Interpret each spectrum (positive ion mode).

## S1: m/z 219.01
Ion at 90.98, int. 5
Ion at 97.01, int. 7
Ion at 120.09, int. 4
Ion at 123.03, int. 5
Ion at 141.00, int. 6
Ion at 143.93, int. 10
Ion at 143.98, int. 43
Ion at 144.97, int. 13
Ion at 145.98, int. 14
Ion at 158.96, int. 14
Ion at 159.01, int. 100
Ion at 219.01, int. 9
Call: Likely inorganic or metal-containing ion. This scan alone may not settle the call. Confidence 0.64. Retention 2.2 min.

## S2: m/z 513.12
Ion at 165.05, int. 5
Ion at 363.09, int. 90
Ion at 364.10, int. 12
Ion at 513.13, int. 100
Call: Likely formula C20H26O14 ([M+Na]+, ion C20H26NaO14+). Another ion of the same compound would help confirm this. Confidence 0.79. Retention 1.9 min.

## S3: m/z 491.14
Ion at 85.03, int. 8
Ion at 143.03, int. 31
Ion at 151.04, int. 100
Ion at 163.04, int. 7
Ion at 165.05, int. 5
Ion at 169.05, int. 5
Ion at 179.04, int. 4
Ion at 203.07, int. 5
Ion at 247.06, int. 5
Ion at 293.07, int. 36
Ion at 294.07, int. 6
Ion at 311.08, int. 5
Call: Likely formula C20H26O14 ([M+H]+, ion C20H27O14+). Confidence 0.85. Retention 1.9 min.

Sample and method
Acquired on: Maxis II HD Bruker q-TOF
Study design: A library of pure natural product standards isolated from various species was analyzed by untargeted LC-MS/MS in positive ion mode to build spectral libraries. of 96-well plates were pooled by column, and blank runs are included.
Run type: standard
Title: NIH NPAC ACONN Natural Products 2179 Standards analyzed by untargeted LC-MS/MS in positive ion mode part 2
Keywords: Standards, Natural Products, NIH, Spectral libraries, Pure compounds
